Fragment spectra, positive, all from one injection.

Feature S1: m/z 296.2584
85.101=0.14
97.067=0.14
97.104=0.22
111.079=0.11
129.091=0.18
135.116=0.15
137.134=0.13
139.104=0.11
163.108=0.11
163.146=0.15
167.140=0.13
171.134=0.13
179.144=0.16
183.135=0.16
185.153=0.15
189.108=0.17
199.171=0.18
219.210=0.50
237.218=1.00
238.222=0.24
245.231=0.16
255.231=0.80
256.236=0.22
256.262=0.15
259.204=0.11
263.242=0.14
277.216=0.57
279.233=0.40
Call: Best ion formula, uncertain: C18H34NO2+. A better scan would help confirm this. Some main peaks are unassigned, so the spectrum may be mixed. RT = 428 s

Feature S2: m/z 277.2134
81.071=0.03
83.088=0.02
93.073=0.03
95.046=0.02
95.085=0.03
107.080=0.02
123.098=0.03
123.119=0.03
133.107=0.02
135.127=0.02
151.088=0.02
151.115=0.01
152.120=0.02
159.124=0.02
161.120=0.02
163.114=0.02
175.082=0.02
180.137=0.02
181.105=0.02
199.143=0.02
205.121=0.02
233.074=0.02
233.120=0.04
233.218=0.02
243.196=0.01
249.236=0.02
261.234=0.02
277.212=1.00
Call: Fragments with one fitting formula: 107.080 C3H11N2O2+, 81.071 C6H9+. No confident formula. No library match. RT = 428 s

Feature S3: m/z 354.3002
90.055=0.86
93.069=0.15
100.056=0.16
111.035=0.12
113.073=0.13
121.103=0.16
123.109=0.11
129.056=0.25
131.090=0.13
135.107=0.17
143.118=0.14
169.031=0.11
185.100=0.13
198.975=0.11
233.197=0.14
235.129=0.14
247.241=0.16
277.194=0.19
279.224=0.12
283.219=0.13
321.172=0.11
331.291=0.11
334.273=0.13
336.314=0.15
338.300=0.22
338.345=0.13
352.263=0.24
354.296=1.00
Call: Fragments with one fitting formula: 90.055 C3H8NO2+. Candidate ion formulas, none certain: C21H40NO3+ (35% of fragment height). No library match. RT = 428 s

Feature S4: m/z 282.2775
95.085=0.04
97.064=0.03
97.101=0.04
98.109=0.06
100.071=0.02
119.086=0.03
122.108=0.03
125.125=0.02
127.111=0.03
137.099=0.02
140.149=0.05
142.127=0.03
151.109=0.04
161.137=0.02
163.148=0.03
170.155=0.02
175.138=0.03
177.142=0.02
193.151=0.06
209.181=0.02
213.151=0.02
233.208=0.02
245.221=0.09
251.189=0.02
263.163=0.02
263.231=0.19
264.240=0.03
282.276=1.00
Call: Composition C18H36NO+; not identified further. A better scan would help confirm this. RT = 430 s

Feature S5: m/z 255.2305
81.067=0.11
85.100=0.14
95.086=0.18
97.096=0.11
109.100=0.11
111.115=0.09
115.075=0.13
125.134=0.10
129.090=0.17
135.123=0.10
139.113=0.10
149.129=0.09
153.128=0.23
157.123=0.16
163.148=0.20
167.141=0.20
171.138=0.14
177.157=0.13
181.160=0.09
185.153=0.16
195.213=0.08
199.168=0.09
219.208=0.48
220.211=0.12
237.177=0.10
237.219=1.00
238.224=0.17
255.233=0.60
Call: Composition C16H31O2+; not identified further. A better scan would help confirm this. RT = 430 s

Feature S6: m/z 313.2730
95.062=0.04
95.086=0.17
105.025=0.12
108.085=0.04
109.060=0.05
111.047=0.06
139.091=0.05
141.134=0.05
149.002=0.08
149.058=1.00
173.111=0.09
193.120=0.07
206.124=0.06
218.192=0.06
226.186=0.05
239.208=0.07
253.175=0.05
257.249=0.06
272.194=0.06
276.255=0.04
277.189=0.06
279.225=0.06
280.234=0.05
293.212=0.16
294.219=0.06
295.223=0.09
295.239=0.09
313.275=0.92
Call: Best ion formula, uncertain: C19H37O3+. Some main peaks are unassigned, so the spectrum may be mixed. RT = 431 s

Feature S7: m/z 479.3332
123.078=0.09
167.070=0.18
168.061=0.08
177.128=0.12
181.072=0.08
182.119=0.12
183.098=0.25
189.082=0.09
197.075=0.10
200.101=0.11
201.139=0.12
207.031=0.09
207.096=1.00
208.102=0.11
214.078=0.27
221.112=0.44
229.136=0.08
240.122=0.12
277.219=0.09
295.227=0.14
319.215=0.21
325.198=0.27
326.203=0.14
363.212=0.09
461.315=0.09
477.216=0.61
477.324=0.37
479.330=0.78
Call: Best ion formula, uncertain: C26H48NaO6+. A better scan would help confirm this. Some main peaks are unassigned, so the spectrum may be mixed. RT = 431 s

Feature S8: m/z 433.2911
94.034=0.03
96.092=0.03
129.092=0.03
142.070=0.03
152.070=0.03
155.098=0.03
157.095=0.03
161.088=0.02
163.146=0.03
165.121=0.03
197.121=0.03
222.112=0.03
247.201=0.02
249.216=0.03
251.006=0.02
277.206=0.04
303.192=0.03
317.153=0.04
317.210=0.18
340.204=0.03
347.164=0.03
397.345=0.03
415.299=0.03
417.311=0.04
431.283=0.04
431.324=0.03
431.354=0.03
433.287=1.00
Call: Fragments with one fitting formula: 129.092 C7H13O2+. No confident formula. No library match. RT = 431 s

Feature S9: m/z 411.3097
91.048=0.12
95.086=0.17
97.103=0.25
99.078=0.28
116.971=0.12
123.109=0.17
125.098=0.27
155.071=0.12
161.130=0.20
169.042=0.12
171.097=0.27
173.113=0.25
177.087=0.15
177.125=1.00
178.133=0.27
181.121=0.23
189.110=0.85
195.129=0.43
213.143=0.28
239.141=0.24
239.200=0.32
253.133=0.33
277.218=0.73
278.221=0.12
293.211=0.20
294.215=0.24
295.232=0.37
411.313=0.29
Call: Best ion formula, uncertain: C24H43O5+. A better scan would help confirm this. Some main peaks are unassigned, so the spectrum may be mixed. RT = 433 s

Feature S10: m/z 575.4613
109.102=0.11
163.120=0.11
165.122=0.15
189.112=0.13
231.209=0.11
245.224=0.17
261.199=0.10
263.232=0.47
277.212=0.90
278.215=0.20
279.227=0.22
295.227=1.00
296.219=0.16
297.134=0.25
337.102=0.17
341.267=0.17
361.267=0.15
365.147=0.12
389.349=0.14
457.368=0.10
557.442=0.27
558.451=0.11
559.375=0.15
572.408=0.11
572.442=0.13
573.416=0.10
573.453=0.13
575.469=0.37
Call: Best ion formula, uncertain: C36H63O5+. A better scan would help confirm this. Some main peaks are unassigned, so the spectrum may be mixed. RT = 433 s

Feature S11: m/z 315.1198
75.053=0.07
85.091=0.06
95.084=0.04 = C7H11+
105.032=0.15 = C7H5O+
107.088=0.05
137.093=0.06
149.059=1.00 = C9H9O2+
150.064=0.15
155.111=0.07
159.105=0.04
165.157=0.06
168.149=0.05
181.110=0.06
189.119=0.04
198.119=0.05
207.064=0.04 = C11H11O4+
217.133=0.06
245.229=0.08
246.226=0.07
256.258=0.08
260.109=0.05
263.211=0.05
264.232=0.06
271.283=0.05
279.201=0.06
295.226=0.05
297.215=0.06
313.240=0.13
Call: Tentatively Diethylene glycol dibenzoate, O=C(OCCOCCOC(=O)c1ccccc1)c1ccccc1 or a related isomer (C18H18O5, [M+H]+). RT = 434 s.
Chance of each structure for C18H18O5 [M+H]+: Diethylene glycol dibenzoate, O=C(OCCOCCOC(=O)c1ccccc1)c1ccccc1 (43%); not listed (57%)

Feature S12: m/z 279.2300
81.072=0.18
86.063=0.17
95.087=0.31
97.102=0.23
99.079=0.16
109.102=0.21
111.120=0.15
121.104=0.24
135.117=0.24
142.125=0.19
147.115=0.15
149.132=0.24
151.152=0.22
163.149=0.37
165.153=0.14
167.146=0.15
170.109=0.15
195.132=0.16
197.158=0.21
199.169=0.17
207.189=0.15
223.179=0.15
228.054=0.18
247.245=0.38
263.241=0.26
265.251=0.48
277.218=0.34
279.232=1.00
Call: Best ion formula, uncertain: C18H31O2+. Some main peaks are unassigned, so the spectrum may be mixed. RT = 434 s

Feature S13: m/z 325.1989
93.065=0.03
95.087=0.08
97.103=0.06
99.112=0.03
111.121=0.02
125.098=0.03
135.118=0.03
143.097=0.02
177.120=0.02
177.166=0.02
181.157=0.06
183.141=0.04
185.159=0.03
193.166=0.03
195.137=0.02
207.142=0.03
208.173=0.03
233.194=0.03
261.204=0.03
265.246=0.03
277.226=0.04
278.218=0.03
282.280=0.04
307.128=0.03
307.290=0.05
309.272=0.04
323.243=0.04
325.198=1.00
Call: Best ion formula, uncertain: C16H30NaO5+. Another ion of the same compound would help confirm this. RT = 436 s

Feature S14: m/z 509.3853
95.087=0.05 = C7H11+
184.125=0.05
189.113=0.05 = C9H17O4+
211.130=0.05
213.138=0.05
215.136=0.05
229.144=1.00 = C12H21O4+
230.116=0.05
230.149=0.14
231.155=0.05
247.151=0.05
251.204=0.05
263.234=0.12
277.218=0.10 = C18H29O2+
321.236=0.08
321.276=0.32 = C21H37O2+
322.283=0.12
335.220=0.05 = C20H31O4+
337.276=0.05 = C21H37O3+
473.359=0.10 = C30H49O4+ loss of 2 H2O
491.368=0.27
492.378=0.11
493.351=0.08 = C29H49O6+ loss of CH4
494.397=0.06
495.392=0.06
506.356=0.09
506.389=0.05
507.346=0.20
Call: Likely formula C30H52O6 ([M+H]+, ion C30H53O6+). A better scan would help confirm this. RT = 437 s

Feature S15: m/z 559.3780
95.085=0.30 = C7H11+
101.062=0.28
111.047=0.35
123.117=0.28 = C9H15+
129.040=0.22
129.055=0.40 = C6H9O3+
147.071=0.27
183.104=0.23
201.115=0.26
211.133=0.25 = C12H19O3+
215.125=0.38
229.141=0.34 = C12H21O4+
233.189=0.26 = C16H25O+
245.228=0.39 = C18H29+
255.198=0.37 = C15H27O3+
263.234=0.85
264.235=0.22
267.160=0.24 = C15H23O4+
273.204=0.24 = C15H29O4+
281.246=0.26 = C18H33O2+
327.250=0.63 = C19H35O4+
341.264=0.62
415.231=1.00 = C21H35O8+
473.316=0.37 = C25H45O8+ loss of C5H10O
540.407=0.24
541.374=0.73 = C30H53O8+ loss of H2O
557.327=0.48
557.458=0.54
Call: Best ion formula, uncertain: C30H55O9+. A better scan would help confirm this. RT = 438 s

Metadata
Sample origin: Homo sapiens
Mass spectrometer: maXis
Sample metadata: material: skin swab; method: reverse phase C18, positive ESI, maXis II; treatment: decomposition of donor body outdoors; clinical group: deceased; extract: 80% methanol
Project: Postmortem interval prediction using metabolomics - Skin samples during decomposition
